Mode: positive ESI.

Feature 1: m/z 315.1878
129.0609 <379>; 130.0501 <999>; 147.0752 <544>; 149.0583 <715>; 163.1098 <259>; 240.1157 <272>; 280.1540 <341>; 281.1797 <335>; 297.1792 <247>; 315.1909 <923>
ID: Losses from the precursor: H2O to 297.1792. Fragments with one fitting formula: 147.0752 C5H11N2O3+. Observed at 203 s.

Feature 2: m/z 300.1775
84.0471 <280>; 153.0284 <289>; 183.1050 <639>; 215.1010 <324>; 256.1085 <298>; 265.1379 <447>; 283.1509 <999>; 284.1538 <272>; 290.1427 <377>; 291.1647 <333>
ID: Tentative composition C15H26NO5+. This scan alone may not settle the call. Observed at 204 s.

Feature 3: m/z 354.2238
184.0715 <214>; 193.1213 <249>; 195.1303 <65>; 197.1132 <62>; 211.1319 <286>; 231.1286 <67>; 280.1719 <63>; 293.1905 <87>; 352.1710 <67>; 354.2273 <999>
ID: Not annotated. Observed at 208 s.

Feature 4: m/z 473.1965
112.0849 <145>; 137.0563 <157> <C6H10NaO2+>; 172.1095 <142>; 233.0860 <142>; 237.1131 <161> <C13H17O4+>; 249.1474 <444>; 359.1915 <153> <C14H31O10+>; 372.1503 <189>; 471.2219 <189>; 473.1988 <999> <precursor>
ID: C20H34NaO11+; most likely C20H34O11 as [M+Na]+. No structure assigned. Class: Carboxylic acids and derivatives. This ion alone may not settle the call. (p = 0.84). Observed at 209 s.

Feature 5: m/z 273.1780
128.0445 <250>; 129.0669 <378> <C5H9N2O2+>; 130.0465 <999>; 131.0569 <283>; 147.0754 <695> <C5H11N2O3+>; 231.1342 <277> <C10H19N2O4+>; 238.1503 <304>; 255.1581 <607>; 256.1549 <378> <C13H22NO4+>; 273.1819 <304> <precursor>
ID: Tentative composition C13H25N2O4+. Class: Carboxylic acids and derivatives. This scan alone may not settle the call. (p = 0.88). Observed at 210 s.

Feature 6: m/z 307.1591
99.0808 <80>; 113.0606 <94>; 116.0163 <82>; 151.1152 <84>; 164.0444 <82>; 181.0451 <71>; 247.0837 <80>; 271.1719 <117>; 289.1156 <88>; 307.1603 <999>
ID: Tentative composition C14H24N2NaO4+. This ion alone may not settle the call. Observed at 213 s.

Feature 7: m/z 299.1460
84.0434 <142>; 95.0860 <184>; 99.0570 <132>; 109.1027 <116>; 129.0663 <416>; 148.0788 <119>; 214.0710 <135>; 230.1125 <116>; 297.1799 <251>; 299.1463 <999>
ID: Fragments with one fitting formula: 109.1027 C8H13+, 99.0570 C4H7N2O+. Observed at 213 s.

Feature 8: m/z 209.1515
109.1014 <273> <C8H13+>; 133.1009 <999> <C10H13+>; 135.0774 <382>; 135.1168 <332> <C10H15+>; 137.0947 <672> <C9H13O+>; 138.0959 <218>; 149.0596 <264>; 151.1129 <302> <C10H15O+>; 191.1432 <500> <C13H19O+>; 193.1561 <306>
ID: Composition C13H21O2+; not identified further. This scan alone may not settle the call. (p = 0.98). Observed at 214 s.

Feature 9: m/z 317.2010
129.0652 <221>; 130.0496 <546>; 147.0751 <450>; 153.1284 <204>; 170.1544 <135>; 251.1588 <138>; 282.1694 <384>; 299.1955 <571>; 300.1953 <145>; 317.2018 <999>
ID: Unassigned. Observed at 215 s.

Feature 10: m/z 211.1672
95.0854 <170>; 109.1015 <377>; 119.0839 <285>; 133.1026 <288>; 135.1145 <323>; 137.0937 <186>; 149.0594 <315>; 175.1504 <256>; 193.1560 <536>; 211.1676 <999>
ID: C13H23O2+; most likely C13H22O2 as [M+H]+. No structure assigned. Observed at 216 s.

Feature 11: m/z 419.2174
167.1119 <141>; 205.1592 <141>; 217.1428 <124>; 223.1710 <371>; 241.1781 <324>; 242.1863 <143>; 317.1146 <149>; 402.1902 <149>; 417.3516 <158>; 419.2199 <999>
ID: Losses from the precursor: NH3 to 402.1902. Observed at 216 s.

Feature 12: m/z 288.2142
85.0277 <138> <C4H5O2+>; 86.0347 <17>; 113.0605 <34> <C6H9O2+>; 127.1095 <28>; 129.0615 <26>; 229.1416 <79> <C12H21O4+>; 230.1496 <39>; 253.1942 <16>; 271.2080 <27>; 288.2167 <999> <precursor>
ID: Tentative composition C15H30NO4+. This scan alone may not settle the call. (p = 0.81). Observed at 218 s.

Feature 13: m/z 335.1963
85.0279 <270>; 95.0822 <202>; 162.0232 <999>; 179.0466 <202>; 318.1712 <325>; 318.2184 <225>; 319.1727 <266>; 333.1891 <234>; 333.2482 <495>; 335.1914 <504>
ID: Losses from the precursor: NH3 to 318.1712. Observed at 219 s.

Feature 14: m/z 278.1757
83.0860 <303> <C6H11+>; 97.1012 <278> <C7H13+>; 122.0248 <262> <C6H4NO2+>; 157.1588 <535> <C10H21O+>; 177.0827 <222>; 203.1308 <202>; 209.0456 <217>; 261.1499 <999> <C16H21O3+>; 263.1494 <252>; 278.1778 <923> <precursor>
ID: Tentative composition C16H24NO3+. (p = 0.81). Observed at 219 s.

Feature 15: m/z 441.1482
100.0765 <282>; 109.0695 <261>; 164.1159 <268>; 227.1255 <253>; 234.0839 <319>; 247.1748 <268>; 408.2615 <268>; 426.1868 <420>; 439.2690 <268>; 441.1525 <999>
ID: Tentative composition C22H26NaO8+. This ion alone may not settle the call. Observed at 219 s.

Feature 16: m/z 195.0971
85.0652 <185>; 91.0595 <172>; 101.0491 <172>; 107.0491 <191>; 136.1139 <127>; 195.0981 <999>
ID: Tentative composition C9H16NaO3+. This ion alone may not settle the call. Observed at 224 s.

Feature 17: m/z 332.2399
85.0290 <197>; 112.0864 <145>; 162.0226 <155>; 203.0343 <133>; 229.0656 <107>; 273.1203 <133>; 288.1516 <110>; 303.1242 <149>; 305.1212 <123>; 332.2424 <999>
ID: Tentative composition C17H34NO5+. This scan alone may not settle the call. Observed at 224 s.

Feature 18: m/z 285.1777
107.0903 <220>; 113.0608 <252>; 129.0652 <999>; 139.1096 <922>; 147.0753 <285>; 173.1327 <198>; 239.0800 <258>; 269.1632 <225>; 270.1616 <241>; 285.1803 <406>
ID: Composition C14H25N2O4+; not identified further. This scan alone may not settle the call. Observed at 225 s.

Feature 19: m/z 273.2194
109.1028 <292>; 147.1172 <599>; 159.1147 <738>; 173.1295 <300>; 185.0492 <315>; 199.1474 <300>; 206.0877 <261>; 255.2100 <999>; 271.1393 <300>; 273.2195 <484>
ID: Tentative composition C19H29O+. Some main peaks are unassigned, so the spectrum may be mixed. Observed at 225 s.

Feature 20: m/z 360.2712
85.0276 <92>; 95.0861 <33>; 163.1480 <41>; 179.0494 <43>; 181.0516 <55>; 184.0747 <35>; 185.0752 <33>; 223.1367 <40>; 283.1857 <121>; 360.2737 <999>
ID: Composition C19H38NO5+; not identified further. This scan alone may not settle the call. Observed at 225 s.

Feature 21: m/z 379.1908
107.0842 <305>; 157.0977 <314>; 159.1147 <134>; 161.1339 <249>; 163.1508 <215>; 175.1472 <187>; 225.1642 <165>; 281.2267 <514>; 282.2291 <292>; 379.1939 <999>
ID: Not annotated. Observed at 226 s.

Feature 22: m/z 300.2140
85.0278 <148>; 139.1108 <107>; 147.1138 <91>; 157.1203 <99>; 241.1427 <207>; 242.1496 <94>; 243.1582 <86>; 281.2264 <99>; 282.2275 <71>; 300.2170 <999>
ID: Tentative composition C16H30NO4+. This scan alone may not settle the call. Observed at 227 s.

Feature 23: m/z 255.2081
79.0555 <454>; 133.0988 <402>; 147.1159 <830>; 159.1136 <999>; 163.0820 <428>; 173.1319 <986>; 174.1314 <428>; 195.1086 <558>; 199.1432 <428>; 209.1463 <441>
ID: Candidate ion formulas, none certain: C14H27N2O2+ (score 0.52, explains 36%). Assuming C14H27N2O2+: peaks explained: 199.1432 C10H19N2O2+, 173.1319 C13H17+, 159.1136 C7H15N2O2+, 147.1159 C11H15+, 133.0988 C5H13N2O2+, 79.0555 C6H7+. Observed at 227 s.

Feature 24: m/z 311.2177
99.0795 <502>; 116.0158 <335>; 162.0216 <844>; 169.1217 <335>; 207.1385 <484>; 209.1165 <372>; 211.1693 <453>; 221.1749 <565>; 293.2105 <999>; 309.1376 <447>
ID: Tentative composition C18H31O4+. This scan alone may not settle the call. Observed at 227 s.

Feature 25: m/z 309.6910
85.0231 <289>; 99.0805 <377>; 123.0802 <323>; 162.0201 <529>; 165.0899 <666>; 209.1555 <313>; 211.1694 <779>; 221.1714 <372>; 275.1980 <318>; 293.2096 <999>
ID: Not annotated. Observed at 228 s.

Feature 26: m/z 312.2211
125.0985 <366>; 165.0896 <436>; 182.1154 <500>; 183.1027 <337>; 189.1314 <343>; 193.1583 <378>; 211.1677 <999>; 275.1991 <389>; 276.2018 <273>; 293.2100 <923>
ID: Losses from the precursor: 2 H2O to 276.2018. Observed at 229 s.

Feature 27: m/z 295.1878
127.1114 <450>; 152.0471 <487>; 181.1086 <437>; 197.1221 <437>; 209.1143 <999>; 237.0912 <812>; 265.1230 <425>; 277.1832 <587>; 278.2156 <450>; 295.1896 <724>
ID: Tentative composition C17H27O4+. This scan alone may not settle the call. Some main peaks are unassigned, so the spectrum may be mixed. Observed at 230 s.

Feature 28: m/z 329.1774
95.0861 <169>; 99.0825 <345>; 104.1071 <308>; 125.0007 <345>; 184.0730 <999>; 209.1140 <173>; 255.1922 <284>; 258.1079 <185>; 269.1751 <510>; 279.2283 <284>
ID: Fragments with one fitting formula: 104.1071 C5H14NO+, 95.0861 C7H11+. Observed at 231 s.

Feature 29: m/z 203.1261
97.1017 <104> <C7H13+>; 107.0858 <85> <C8H11+>; 121.0668 <51> <C8H9O+>; 125.0957 <165> <C8H13O+>; 139.0743 <81> <C8H11O2+>; 157.0849 <79> <C8H13O3+>; 157.1223 <58> <C9H17O2+>; 185.1173 <46> <C10H17O3+>; 189.1114 <71> <C9H17O4+>; 203.1274 <999> <precursor>
ID: Tentative composition C10H19O4+. (p = 0.83). Observed at 232 s.
Candidates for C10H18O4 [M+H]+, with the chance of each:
- 0.20 COC(=O)CCCCCCCC(=O)O
- 0.80 not listed

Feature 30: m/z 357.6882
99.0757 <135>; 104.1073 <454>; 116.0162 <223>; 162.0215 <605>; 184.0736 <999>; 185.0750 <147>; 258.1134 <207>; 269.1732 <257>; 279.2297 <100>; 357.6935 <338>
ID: Fragments with one fitting formula: 104.1073 C5H14NO+. Observed at 232 s.

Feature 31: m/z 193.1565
91.0538 <201> <C7H7+>; 93.0700 <220> <C7H9+>; 107.0880 <201>; 133.1035 <346>; 135.1153 <811> <C10H15+>; 157.0703 <182>; 175.1477 <930> <C13H19+>; 176.1567 <415>; 177.0776 <163>; 193.1575 <999> <precursor>
ID: C13H21O+; most likely C13H20O as [M+H]+. No structure assigned. This scan alone may not settle the call. (p = 0.75). Observed at 233 s.
Candidates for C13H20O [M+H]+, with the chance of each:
- 0.08 1-(3-methyl-6-prop-1-en-2-ylcyclohex-2-en-1-yl)propan-2-one, C=C(C)C1CCC(C)=CC1CC(C)=O
- 0.07 CC(=O)CCC1=C(C)C=CCC1(C)C
- 0.85 not listed

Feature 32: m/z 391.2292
157.0860 <487> <C8H13O3+>; 171.1022 <456> <C9H15O3+>; 203.1255 <587>; 217.1423 <724>; 227.1245 <568> <C13H17F2O+>; 231.1227 <568> <C11H19O5+>; 245.1400 <506> <C12H21O5+>; 262.1170 <462>; 355.2104 <575> <C20H29F2O3+>; 373.2199 <999> <C20H31F2O4+>
ID: [M+H]+ of C20H32F2O5; best candidate, uncertain: Lubiprostone, CCCCC(F)(F)C1(O)CCC2C(CC(=O)C2CCCCCCC(=O)O)O1. This scan alone may not settle the call. (p = 0.55). Observed at 234 s.
Candidates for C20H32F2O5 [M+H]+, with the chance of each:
- 0.55 Lubiprostone, CCCCC(F)(F)C1(O)CCC2C(CC(=O)C2CCCCCCC(=O)O)O1
- 0.45 not listed

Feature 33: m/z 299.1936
107.0470 <145> <C2H7N2O3+>; 129.0676 <195> <C5H9N2O2+>; 130.0495 <467> <C5H8NO3+>; 147.0772 <486> <C5H11N2O3+>; 153.0900 <153> <C9H13O2+>; 153.1278 <302> <C10H17O+>; 170.1528 <337> <C10H20NO+>; 254.1790 <210>; 282.1695 <230> <C15H24NO4+>; 299.1960 <999> <precursor>
ID: C15H27N2O4+; most likely C15H26N2O4 as [M+H]+. No structure assigned. This scan alone may not settle the call. (p = 0.71). Observed at 235 s.

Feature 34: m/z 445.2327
99.0809 <999> <C6H11O+>; 103.0750 <634> <C5H11O2+>; 209.1465 <571>; 211.1558 <602>; 227.1243 <904> <C7H19N2O6+>; 299.2224 <587> <C17H31O4+>; 348.1477 <650> <C15H26NO6S+>; 425.2712 <698>; 443.2490 <619>; 445.2331 <682> <precursor>
ID: C21H37N2O6S+; most likely C21H36N2O6S as [M+H]+. No structure assigned. This scan alone may not settle the call. (p = 0.70). Observed at 236 s.

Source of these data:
Species: Homo sapiens
Mass spectrometer: maXis
Run details: time: Week 3; material: skin swab, armpit; method: reverse phase C18, positive ESI, Maxis Impact II; clinical group: healthy
Data set: Lululemon clothes study
Repository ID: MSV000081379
